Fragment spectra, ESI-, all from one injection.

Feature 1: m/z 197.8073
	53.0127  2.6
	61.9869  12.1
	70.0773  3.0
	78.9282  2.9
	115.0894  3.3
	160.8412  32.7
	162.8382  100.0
Reads as inorganic or metal-containing ion. This scan alone may not settle the call. (p = 0.78). Eluted at 4.9 min. Energy setting: 60.

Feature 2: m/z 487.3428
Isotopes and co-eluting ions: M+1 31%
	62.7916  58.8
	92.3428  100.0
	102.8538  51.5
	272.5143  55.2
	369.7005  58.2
Tentative composition C30H47O5-. This scan alone may not settle the call. Much of the strong signal is not assigned to this ion. Eluted at 4.9 min. Energy setting: 60.

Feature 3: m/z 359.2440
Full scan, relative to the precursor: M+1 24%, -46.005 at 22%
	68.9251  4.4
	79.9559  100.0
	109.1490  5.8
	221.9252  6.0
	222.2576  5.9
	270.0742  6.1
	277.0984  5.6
Tentative composition C19H35O6-. Another ion of the same compound would help confirm this. Much of the strong signal is not assigned to this ion. Eluted at 4.9 min. Energy setting: 60.

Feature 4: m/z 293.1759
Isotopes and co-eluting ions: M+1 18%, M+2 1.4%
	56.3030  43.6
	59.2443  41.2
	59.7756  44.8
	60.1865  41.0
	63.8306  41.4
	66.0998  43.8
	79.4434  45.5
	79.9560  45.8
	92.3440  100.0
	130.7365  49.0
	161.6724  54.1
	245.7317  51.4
Composition C17H25O4-; not identified further. Much of the strong signal is not assigned to this ion. Eluted at 5.0 min. Energy setting: 60.

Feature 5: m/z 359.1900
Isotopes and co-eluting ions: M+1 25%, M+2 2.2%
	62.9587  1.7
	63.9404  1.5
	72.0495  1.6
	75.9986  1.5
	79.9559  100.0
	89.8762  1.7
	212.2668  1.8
Tentative composition C18H31O5S-. Another ion of the same compound would help confirm this. Eluted at 5.0 min. Energy setting: 60.

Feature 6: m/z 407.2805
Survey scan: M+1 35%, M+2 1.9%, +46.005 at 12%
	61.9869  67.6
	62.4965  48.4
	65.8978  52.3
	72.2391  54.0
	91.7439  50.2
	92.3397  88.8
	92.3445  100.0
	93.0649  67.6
Tentative composition C24H39O5-. Much of the strong signal is not assigned to this ion. Eluted at 5.0 min. Energy setting: 60.

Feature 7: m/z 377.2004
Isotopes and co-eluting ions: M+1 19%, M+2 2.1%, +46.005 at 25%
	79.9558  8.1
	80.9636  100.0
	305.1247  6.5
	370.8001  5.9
Tentative composition C18H33O6S-. Much of the strong signal is not assigned to this ion. Eluted at 5.0 min. Energy setting: 60.

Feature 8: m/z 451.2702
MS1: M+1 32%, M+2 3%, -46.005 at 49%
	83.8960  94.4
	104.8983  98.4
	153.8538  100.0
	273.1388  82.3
Tentative composition C25H39O7-. Much of the strong signal is not assigned to this ion. Eluted at 5.0 min. Energy setting: 60.

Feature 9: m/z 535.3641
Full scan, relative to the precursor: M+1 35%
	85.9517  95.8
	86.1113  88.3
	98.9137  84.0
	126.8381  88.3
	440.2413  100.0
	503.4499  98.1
Tentative composition C31H51O7-. Much of the strong signal is not assigned to this ion. Eluted at 5.1 min. Energy setting: 60.

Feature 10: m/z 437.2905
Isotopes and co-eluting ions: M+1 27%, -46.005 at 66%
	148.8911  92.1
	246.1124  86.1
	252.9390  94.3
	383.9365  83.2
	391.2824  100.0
Tentative composition C25H41O6-. Much of the strong signal is not assigned to this ion. Eluted at 5.1 min. Energy setting: 60.

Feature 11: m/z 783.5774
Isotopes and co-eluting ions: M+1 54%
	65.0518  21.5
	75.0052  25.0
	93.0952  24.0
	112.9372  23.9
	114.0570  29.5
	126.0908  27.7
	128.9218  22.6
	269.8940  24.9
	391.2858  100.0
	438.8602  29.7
Tentative composition C48H79O8-. Another ion of the same compound would help confirm this. Much of the strong signal is not assigned to this ion. Eluted at 5.2 min. Energy setting: 60.

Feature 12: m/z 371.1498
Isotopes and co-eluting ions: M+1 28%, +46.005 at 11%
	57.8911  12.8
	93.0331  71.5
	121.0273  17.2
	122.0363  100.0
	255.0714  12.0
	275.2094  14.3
Ion C21H23O6-, likely [M-H]- of C21H24O6; structure open. Eluted at 5.2 min. Energy setting: 60.

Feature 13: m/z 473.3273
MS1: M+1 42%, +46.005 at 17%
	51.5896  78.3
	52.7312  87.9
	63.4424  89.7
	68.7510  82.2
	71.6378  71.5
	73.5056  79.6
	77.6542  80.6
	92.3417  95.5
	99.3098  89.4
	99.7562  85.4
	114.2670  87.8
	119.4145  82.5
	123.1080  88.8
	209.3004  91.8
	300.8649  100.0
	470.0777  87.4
Tentative composition C29H45O5-. Much of the strong signal is not assigned to this ion. Eluted at 5.2 min. Energy setting: 60.

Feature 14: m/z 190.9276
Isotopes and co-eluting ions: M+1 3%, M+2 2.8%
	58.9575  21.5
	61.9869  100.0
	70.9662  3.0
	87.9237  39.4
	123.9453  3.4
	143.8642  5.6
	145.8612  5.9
Reads as inorganic or metal-containing ion. (p = 0.80). Eluted at 5.2 min. Energy setting: 60.

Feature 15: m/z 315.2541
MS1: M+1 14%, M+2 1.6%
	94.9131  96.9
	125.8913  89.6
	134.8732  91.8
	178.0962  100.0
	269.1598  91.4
Composition C18H35O4-; not identified further. Much of the strong signal is not assigned to this ion. Eluted at 5.2 min. Energy setting: 60.

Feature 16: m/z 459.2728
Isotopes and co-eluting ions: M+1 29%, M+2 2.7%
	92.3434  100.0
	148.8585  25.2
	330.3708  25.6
Tentative composition C25H40NaO6-. Another ion of the same compound would help confirm this. Much of the strong signal is not assigned to this ion. Eluted at 5.2 min. Energy setting: 60.

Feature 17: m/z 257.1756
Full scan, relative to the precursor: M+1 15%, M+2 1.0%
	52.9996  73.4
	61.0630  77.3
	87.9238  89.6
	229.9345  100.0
Tentative composition C14H25O4-. Much of the strong signal is not assigned to this ion. Eluted at 5.2 min. Energy setting: 60.

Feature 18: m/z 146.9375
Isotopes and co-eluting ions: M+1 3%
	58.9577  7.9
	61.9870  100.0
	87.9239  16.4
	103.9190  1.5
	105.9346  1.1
Reads as inorganic or metal-containing ion. (p = 0.80). Eluted at 5.3 min. Energy setting: 60.

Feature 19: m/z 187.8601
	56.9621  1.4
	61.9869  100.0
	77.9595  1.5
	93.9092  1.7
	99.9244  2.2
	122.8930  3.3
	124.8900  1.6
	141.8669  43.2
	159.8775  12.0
Reads as inorganic or metal-containing ion. (p = 0.80). Eluted at 5.3 min. Energy setting: 60.

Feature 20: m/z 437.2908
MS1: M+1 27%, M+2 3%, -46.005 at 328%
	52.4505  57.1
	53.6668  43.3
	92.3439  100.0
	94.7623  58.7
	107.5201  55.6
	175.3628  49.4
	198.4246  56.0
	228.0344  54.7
Tentative composition C25H41O6-. This scan alone may not settle the call. Much of the strong signal is not assigned to this ion. Eluted at 5.3 min. Energy setting: 60.

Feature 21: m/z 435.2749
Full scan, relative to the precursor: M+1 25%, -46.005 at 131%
	56.8945  75.8
	95.0866  89.4 "C7H11-"
	164.0689  86.7
	187.8540  100.0
Tentative composition C25H39O6-. (p = 0.54). Eluted at 5.4 min. Energy setting: 60.

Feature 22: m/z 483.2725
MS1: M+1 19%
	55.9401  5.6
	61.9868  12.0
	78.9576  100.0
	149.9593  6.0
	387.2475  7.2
Tentative composition C22H44O9P-. This scan alone may not settle the call. Much of the strong signal is not assigned to this ion. Eluted at 5.4 min. Energy setting: 60.

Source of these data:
Organism or sample type: Rattus norvegicus
MS platform: Thermo Q Exactive Orbitrap
This injection: health: CCl4-induced liver fibrosis; treatment: normal saline (CCl4 model control); material: feces; time: 2 weeks; concentration: 0.90%
Title: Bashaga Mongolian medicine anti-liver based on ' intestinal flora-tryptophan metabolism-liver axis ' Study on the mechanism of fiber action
